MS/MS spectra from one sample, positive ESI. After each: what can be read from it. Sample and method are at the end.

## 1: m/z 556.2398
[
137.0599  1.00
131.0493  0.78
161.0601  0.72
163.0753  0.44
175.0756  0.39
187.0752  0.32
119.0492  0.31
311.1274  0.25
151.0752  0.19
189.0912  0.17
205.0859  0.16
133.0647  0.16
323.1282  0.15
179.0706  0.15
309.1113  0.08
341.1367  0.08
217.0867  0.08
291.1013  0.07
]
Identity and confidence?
[M+NH4]+ of C26H34O12; a weak lead is COc1cc(C(OC2OC(CO)C(O)C(O)C2O)C(CO)Oc2ccc(C=CCO)cc2OC)ccc1O or something close to it. (p = 0.53). RT = 121 s.
Peaks:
119.0492 C8H7O+
131.0493 C9H7O+
133.0647 C9H9O+
137.0599 C8H9O2+
151.0752 C9H11O2+
161.0601 C10H9O2+
163.0753 C10H11O2+
175.0756 C11H11O2+
179.0706 C10H11O3+
187.0752 C12H11O2+
189.0912 C12H13O2+
205.0859 C12H13O3+
217.0867 C13H13O3+
291.1013 C19H15O3+
Candidates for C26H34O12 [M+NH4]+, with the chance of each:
Citrusin A, COc1cc(C=CCO)ccc1OC(CO)C(O)c1ccc(OC2OC(CO)C(O)C(O)C2O)c(OC)c1, p=30%
COc1ccc(C(OC2OC(CO)C(O)C(O)C2O)C(CO)Oc2ccc(C=CCO)cc2OC)cc1O, p=13%
COc1cc(C(OC2OC(CO)C(O)C(O)C2O)C(CO)Oc2ccc(C=CCO)cc2OC)ccc1O, p=11%
COc1cc(C(O)C(CO)Oc2ccc(C=CCOC3OC(CO)C(O)C(O)C3O)cc2OC)ccc1O, p=7%
COc1cc(C(O)C(COC2OC(CO)C(O)C(O)C2O)Oc2ccc(C=CCO)cc2OC)ccc1O, p=7%
none of these, p=32%

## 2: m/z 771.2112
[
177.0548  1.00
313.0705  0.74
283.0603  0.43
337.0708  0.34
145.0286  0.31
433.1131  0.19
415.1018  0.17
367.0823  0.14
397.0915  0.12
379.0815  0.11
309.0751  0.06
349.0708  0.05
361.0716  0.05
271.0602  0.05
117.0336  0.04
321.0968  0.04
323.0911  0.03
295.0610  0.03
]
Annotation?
Formula: undetermined. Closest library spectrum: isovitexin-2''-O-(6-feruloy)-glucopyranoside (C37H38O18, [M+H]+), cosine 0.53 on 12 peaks; too weak to name it. RT = 167 s

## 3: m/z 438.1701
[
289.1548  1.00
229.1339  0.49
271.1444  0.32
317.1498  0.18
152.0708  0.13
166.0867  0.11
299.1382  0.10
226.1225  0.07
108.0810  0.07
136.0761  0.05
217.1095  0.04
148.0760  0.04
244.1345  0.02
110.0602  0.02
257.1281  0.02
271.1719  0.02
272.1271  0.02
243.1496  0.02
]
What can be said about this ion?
Small ions: 166.0867 C9H12NO2+, 152.0708 C8H10NO2+, 108.0810 C7H10N+. Formula candidates: C20H28N3O6S+ (95% of fragment height). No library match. RT = 138 s

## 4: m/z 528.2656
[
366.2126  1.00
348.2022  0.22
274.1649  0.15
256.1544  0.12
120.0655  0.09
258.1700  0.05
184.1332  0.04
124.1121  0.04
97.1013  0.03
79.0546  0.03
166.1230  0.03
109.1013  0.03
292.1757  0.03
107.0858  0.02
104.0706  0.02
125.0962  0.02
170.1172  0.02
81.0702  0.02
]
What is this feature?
C22H42NO13+; most likely C22H41NO13 as [M+H]+. No structure assigned. (p = 0.85). RT = 128 s.
Peaks:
120.0655 C4H10NO3+
184.1332 C10H18NO2+
256.1544 C13H22NO4+
258.1700 C13H24NO4+
274.1649 C13H24NO5+
348.2022 C16H30NO7+
366.2126 C16H32NO8+

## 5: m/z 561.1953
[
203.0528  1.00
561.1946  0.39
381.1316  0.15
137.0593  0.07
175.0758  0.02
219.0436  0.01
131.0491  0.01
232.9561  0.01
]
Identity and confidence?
Likely Tanegoside (Not validated), COc1cc(C2OCC(C(OC3OC(CO)C(O)C(O)C3O)c3ccc(O)c(OC)c3)C2CO)ccc1O or a close isomer (C26H34O12, [M+Na]+). Likely class: Lignan glycosides. (p = 0.86). RT = 113 s.
Peaks:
137.0593 C8H9O2+
203.0528 C6H12NaO6+
381.1316 C20H22NaO6+
561.1946 precursor
Candidates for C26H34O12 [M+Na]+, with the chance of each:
Tanegoside (Not validated), COc1cc(C2OCC(C(OC3OC(CO)C(O)C(O)C3O)c3ccc(O)c(OC)c3)C2CO)ccc1O, p=18%
none of these, p=82%

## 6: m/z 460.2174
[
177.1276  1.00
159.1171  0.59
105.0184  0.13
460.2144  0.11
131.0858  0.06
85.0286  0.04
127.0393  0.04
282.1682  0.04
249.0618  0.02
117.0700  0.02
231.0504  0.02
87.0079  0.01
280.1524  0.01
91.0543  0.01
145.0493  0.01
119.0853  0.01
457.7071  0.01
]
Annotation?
C19H35NNaO10+; most likely C19H35NO10 as [M+Na]+. No structure assigned. A better scan would help confirm this. (p = 0.84). RT = 159 s.
Peaks:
85.0286 C4H5O2+
105.0184 C3H5O4+
127.0393 C6H7O3+
131.0858 C10H11+
159.1171 C12H15+
177.1276 C12H17O+
460.2144 precursor

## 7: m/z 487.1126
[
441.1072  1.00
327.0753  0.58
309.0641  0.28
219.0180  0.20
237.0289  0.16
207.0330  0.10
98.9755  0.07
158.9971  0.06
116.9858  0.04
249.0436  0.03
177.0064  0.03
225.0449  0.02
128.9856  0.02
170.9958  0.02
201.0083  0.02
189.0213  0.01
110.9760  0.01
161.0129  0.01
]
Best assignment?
Likely metal adduct ion. (p = 0.55). RT = 111 s

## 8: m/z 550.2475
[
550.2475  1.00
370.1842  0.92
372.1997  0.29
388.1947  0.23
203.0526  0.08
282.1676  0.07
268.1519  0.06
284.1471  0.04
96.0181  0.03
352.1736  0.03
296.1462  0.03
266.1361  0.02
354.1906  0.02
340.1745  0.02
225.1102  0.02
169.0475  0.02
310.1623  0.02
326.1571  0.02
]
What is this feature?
C22H41NNaO13+; most likely C22H41NO13 as [M+Na]+. No structure assigned. (p = 0.75). RT = 122 s.
Peaks:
203.0526 C6H12NaO6+
268.1519 C12H23NNaO4+
282.1676 C13H25NNaO4+
370.1842 C16H29NNaO7+
372.1997 C16H31NNaO7+
388.1947 C16H31NNaO8+
550.2475 precursor

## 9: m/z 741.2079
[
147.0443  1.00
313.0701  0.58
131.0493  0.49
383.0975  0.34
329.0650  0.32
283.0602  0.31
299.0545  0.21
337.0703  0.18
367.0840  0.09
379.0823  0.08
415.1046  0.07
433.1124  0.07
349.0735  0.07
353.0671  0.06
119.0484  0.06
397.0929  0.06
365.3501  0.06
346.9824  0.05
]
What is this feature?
Formula candidates: C23H42N4O21P+ (91% of fragment height). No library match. RT = 169 s

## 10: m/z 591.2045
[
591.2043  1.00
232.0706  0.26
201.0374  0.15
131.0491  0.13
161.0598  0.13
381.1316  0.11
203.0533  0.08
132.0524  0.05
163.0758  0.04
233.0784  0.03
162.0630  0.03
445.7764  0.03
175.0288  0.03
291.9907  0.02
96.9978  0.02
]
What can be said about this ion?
[M+Na]+ of C27H36O13; a weak lead is Guaiacylglycerol beta-sinapyl ether 7-O-glucoside, COc1cc(C(OC2OC(CO)C(O)C(O)C2O)C(CO)Oc2c(OC)cc(C=CCO)cc2OC)ccc1O or something close to it. (p = 0.64). RT = 153 s.
Peaks:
131.0491 C9H7O+
161.0598 C10H9O2+
163.0758 C10H11O2+
201.0374 C6H10NaO6+
203.0533 C6H12NaO6+
232.0706 C11H13NaO4+•
233.0784 C11H14NaO4+
381.1316 C20H22NaO6+
591.2043 precursor
Candidates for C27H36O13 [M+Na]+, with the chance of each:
Guaiacylglycerol beta-sinapyl ether 7-O-glucoside, COc1cc(C(OC2OC(CO)C(O)C(O)C2O)C(CO)Oc2c(OC)cc(C=CCO)cc2OC)ccc1O, p=64%
COc1cc(C=CCO)ccc1OC(CO)C(OC1OC(CO)C(O)C(O)C1O)c1cc(OC)c(O)c(OC)c1, p=8%
none of these, p=28%

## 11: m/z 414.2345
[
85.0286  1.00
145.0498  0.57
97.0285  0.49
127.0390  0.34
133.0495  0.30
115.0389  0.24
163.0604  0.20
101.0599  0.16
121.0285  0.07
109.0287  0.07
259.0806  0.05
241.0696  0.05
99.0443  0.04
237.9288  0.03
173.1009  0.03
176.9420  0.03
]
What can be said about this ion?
[M+NH4]+ of C17H32O10; a weak lead is hexyl 6-O-pentopyranosylhexopyranoside, CCCCCCOC1OC(COC2OCC(O)C(O)C2O)C(O)C(O)C1O or something close to it. Likely class: Fatty Acyls. (p = 0.53). RT = 137 s.
Peaks:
85.0286 C4H5O2+
97.0285 C5H5O2+
99.0443 C5H7O2+
101.0599 C5H9O2+
109.0287 C6H5O2+
115.0389 C5H7O3+
121.0285 C7H5O2+
127.0390 C6H7O3+
133.0495 C5H9O4+
145.0498 C6H9O4+
163.0604 C6H11O5+
Candidates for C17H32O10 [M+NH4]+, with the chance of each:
hexyl 6-O-pentopyranosylhexopyranoside, CCCCCCOC1OC(COC2OCC(O)C(O)C2O)C(O)C(O)C1O, p=42%
1-Hexanol arabinosylglucoside, CCCCCCOC1OC(COC2OC(CO)C(O)C2O)C(O)C(O)C1O, p=9%
none of these, p=49%

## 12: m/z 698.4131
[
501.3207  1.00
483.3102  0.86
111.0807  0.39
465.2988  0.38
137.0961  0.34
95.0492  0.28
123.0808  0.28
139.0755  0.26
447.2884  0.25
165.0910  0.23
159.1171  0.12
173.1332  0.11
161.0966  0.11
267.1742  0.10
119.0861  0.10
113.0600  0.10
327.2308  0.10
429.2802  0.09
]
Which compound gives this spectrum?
[M+NH4]+ of C36H56O12; a weak lead is CC(C)(O)C=CC(=O)C(C)(O)C1C(O)CC2(C)C3CC=C4C(CC(OC5OC(CO)C(O)C(O)C5O)C(O)C4(C)C)C3(C)C(=O)CC12C or something close to it. Likely class: Steroids and steroid derivatives. (p = 0.51). RT = 168 s.
Peaks:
95.0492 C6H7O+
111.0807 C7H11O+
113.0600 C6H9O2+
119.0861 C9H11+
123.0808 C8H11O+
137.0961 C9H13O+
139.0755 C8H11O2+
159.1171 C12H15+
161.0966 C11H13O+
165.0910 C10H13O2+
173.1332 C13H17+
267.1742 C19H23O+
501.3207 C30H45O6+

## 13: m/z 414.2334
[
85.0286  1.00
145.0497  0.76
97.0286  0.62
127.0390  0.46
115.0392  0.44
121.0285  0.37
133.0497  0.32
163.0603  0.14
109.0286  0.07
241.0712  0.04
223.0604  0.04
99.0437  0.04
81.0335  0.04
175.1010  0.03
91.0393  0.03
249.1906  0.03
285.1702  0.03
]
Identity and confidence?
[M+NH4]+ of C17H32O10; a weak lead is hexyl 6-O-pentopyranosylhexopyranoside, CCCCCCOC1OC(COC2OCC(O)C(O)C2O)C(O)C(O)C1O or something close to it. Likely class: Fatty Acyls. (p = 0.53). RT = 143 s.
Peaks:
85.0286 C4H5O2+
97.0286 C5H5O2+
109.0286 C6H5O2+
115.0392 C5H7O3+
121.0285 C7H5O2+
127.0390 C6H7O3+
133.0497 C5H9O4+
145.0497 C6H9O4+
163.0603 C6H11O5+
223.0604 C11H11O5+
Candidates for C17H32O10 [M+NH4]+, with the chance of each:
hexyl 6-O-pentopyranosylhexopyranoside, CCCCCCOC1OC(COC2OCC(O)C(O)C2O)C(O)C(O)C1O, p=42%
1-Hexanol arabinosylglucoside, CCCCCCOC1OC(COC2OC(CO)C(O)C2O)C(O)C(O)C1O, p=9%
none of these, p=49%

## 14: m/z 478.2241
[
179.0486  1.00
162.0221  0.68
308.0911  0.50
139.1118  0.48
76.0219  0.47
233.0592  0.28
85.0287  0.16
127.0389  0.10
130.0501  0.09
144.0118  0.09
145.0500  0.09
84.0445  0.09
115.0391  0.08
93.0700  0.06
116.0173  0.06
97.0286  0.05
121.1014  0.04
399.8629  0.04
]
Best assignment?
Small ions: 145.0500 C6H9O4+, 139.1118 C9H15O+, 130.0501 C5H8NO3+, 127.0389 C6H7O3+, 115.0391 C5H7O3+, 97.0286 C5H5O2+, 93.0700 C7H9+, 85.0287 C4H5O2+, 84.0445 C4H6NO+. Formula: undetermined. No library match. RT = 183 s

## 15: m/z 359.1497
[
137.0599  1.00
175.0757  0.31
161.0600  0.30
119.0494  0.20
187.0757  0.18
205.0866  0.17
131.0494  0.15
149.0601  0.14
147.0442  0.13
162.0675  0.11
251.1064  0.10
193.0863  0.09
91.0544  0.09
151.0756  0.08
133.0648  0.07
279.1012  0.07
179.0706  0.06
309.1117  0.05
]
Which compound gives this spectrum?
Tentatively COc1cc(C(O)C(CO)Oc2ccc(C=CCO)cc2OC)ccc1O (C20H24O7, [M+H-H2O]+). (p = 0.59). RT = 148 s.
Peaks:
91.0544 C7H7+
119.0494 C8H7O+
131.0494 C9H7O+
133.0648 C9H9O+
137.0599 C8H9O2+
147.0442 C9H7O2+
149.0601 C9H9O2+
151.0756 C9H11O2+
161.0600 C10H9O2+
162.0675 C10H10O2+•
175.0757 C11H11O2+
179.0706 C10H11O3+
187.0757 C12H11O2+
193.0863 C11H13O3+
205.0866 C12H13O3+
251.1064 C17H15O2+
279.1012 C18H15O3+
309.1117 C19H17O4+
Candidates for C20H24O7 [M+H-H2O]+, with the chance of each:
COc1cc(C(O)C(CO)Oc2ccc(C=CCO)cc2OC)ccc1O, p=59%
none of these, p=41%

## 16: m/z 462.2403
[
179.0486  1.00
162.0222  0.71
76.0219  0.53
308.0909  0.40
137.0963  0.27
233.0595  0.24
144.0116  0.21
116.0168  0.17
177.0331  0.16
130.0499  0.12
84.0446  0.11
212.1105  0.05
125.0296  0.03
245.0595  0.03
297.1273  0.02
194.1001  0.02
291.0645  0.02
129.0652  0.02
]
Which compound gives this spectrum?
Small ions: 137.0963 C9H13O+, 130.0499 C5H8NO3+, 84.0446 C4H6NO+. Formula: undetermined. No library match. RT = 130 s

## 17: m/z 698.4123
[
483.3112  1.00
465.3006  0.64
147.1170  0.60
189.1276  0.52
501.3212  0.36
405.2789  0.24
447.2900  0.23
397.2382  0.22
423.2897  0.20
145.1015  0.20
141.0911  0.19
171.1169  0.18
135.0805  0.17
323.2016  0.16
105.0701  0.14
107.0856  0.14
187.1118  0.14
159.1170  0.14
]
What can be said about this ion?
Ion formula C36H60NO12+; adduct and structure open. (p = 0.99). RT = 198 s.
Peaks:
105.0701 C8H9+
107.0856 C8H11+
135.0805 C9H11O+
141.0911 C8H13O2+
145.1015 C11H13+
147.1170 C11H15+
159.1170 C12H15+
171.1169 C13H15+
187.1118 C13H15O+
189.1276 C13H17O+
323.2016 C22H27O2+
501.3212 C30H45O6+

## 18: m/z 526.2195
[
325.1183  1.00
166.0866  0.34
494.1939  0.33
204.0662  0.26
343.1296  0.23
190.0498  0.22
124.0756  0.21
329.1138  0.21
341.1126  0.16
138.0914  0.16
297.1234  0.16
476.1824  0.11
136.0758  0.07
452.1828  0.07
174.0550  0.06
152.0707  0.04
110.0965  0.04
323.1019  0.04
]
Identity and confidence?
C27H32N3O8+; most likely C27H31N3O8 as [M+H]+. No structure assigned. Likely class: Tetrapyrroles and derivatives. (p = 0.85). RT = 168 s.
Peaks:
124.0756 C7H10NO+
136.0758 C8H10NO+
138.0914 C8H12NO+
166.0866 C9H12NO2+
174.0550 C10H8NO2+
190.0498 C10H8NO3+
204.0662 C11H10NO3+
297.1234 C17H17N2O3+
325.1183 C18H17N2O4+
329.1138 C17H17N2O5+
341.1126 C18H17N2O5+
343.1296 C18H19N2O5+
452.1828 C24H26N3O6+
476.1824 C26H26N3O6+
494.1939 C26H28N3O7+

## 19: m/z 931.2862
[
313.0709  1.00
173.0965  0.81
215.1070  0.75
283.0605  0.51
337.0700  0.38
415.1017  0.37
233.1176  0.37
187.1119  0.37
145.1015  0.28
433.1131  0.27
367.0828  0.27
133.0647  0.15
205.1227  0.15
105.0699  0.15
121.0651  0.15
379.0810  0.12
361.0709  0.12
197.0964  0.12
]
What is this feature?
Small ions: 145.1015 C11H13+, 121.0651 C8H9O+, 105.0699 C8H9+. Formula: undetermined. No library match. RT = 188 s

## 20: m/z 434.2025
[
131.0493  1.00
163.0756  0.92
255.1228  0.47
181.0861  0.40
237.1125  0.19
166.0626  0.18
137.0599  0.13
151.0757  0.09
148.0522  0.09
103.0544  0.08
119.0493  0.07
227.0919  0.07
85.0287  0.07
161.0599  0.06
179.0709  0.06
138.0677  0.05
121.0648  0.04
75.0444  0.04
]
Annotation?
[M+NH4]+ of C19H28O10; a weak lead is COc1cc(C=CCO)ccc1OC(CO)COC1OC(CO)C(O)C(O)C1O or something close to it. (p = 0.52). RT = 111 s.
Peaks:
85.0287 C4H5O2+
103.0544 C8H7+
119.0493 C8H7O+
131.0493 C9H7O+
137.0599 C8H9O2+
151.0757 C9H11O2+
161.0599 C10H9O2+
163.0756 C10H11O2+
166.0626 C9H10O3+•
179.0709 C10H11O3+
181.0861 C10H13O3+
227.0919 C11H15O5+
237.1125 C13H17O4+
255.1228 C13H19O5+
Candidates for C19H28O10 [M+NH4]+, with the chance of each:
COc1cc(C=CCO)ccc1OC(CO)COC1OC(CO)C(O)C(O)C1O, p=28%
COc1cc(C=CCOC(CO)COC2OC(CO)C(O)C(O)C2O)ccc1O, p=13%
none of these, p=59%

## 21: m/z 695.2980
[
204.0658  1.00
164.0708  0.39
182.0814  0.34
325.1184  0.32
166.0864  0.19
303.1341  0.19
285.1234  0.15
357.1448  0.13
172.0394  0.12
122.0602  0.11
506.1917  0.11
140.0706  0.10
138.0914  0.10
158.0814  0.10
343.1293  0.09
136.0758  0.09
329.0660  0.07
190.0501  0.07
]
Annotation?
Small ions: 158.0814 C7H12NO3+, 140.0706 C7H10NO2+, 138.0914 C8H12NO+, 136.0758 C8H10NO+, 122.0602 C7H8NO+. Formula candidates: C40H43N2O9+ (93% of fragment height). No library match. RT = 163 s

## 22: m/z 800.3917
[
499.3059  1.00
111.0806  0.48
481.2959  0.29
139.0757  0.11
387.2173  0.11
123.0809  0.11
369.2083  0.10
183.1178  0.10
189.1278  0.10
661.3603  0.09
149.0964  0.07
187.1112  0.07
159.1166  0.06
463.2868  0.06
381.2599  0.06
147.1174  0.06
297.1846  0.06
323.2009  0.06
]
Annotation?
Tentative composition C39H62NO14S+. (p = 0.53). RT = 168 s.
Peaks:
111.0806 C7H11O+
123.0809 C8H11O+
139.0757 C8H11O2+
147.1174 C11H15+
149.0964 C10H13O+
159.1166 C12H15+
183.1178 C14H15+
187.1112 C13H15O+
189.1278 C13H17O+
297.1846 C20H25O2+
323.2009 C22H27O2+
369.2083 C26H27NO+•
387.2173 C23H31O5+
481.2959 C30H41O5+
499.3059 C30H43O6+

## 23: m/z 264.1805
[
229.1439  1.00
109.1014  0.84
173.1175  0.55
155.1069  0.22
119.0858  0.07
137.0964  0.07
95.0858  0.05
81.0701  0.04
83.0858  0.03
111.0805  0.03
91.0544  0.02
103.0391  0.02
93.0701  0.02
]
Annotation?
A weak lead: MG 9:1;O, C12H22O5, [M+NH4]+. (p = 0.57). RT = 161 s.
Peaks:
81.0701 C6H9+
95.0858 C7H11+
109.1014 C8H13+
119.0858 C9H11+
137.0964 C9H13O+
155.1069 C9H15O2+
173.1175 C9H17O3+
229.1439 C12H21O4+

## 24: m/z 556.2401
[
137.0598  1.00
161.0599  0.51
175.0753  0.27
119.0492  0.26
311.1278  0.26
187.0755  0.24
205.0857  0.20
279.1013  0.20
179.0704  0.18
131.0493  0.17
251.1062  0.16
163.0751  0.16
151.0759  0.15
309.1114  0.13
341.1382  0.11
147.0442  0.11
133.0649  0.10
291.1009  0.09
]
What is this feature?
[M+NH4]+ of C26H34O12; a weak lead is COc1cc(C(OC2OC(CO)C(O)C(O)C2O)C(CO)Oc2ccc(C=CCO)cc2OC)ccc1O or something close to it. (p = 0.53). RT = 136 s.
Peaks:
119.0492 C8H7O+
131.0493 C9H7O+
133.0649 C9H9O+
137.0598 C8H9O2+
147.0442 C9H7O2+
151.0759 C9H11O2+
161.0599 C10H9O2+
163.0751 C10H11O2+
175.0753 C11H11O2+
179.0704 C10H11O3+
187.0755 C12H11O2+
205.0857 C12H13O3+
251.1062 C17H15O2+
279.1013 C18H15O3+
291.1009 C19H15O3+
Candidates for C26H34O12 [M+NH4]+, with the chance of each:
Citrusin A, COc1cc(C=CCO)ccc1OC(CO)C(O)c1ccc(OC2OC(CO)C(O)C(O)C2O)c(OC)c1, p=30%
COc1ccc(C(OC2OC(CO)C(O)C(O)C2O)C(CO)Oc2ccc(C=CCO)cc2OC)cc1O, p=13%
COc1cc(C(OC2OC(CO)C(O)C(O)C2O)C(CO)Oc2ccc(C=CCO)cc2OC)ccc1O, p=11%
COc1cc(C(O)C(CO)Oc2ccc(C=CCOC3OC(CO)C(O)C(O)C3O)cc2OC)ccc1O, p=7%
COc1cc(C(O)C(COC2OC(CO)C(O)C(O)C2O)Oc2ccc(C=CCO)cc2OC)ccc1O, p=7%
none of these, p=32%

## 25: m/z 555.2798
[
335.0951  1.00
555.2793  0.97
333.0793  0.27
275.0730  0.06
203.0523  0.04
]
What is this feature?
C26H44NaO11+; most likely C26H44O11 as [M+Na]+. No structure assigned. (p = 0.87). RT = 187 s.
Peaks:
275.0730 C9H16NaO8+
333.0793 C11H18NaO10+
335.0951 C11H20NaO10+
555.2793 precursor

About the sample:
Species: Cucumis melo
Instrument: Q Exactive
Material: stem 5
Treatment: Bacillus FZB42
Study: bacterized plants
Tags: Bacterized plants
MassIVE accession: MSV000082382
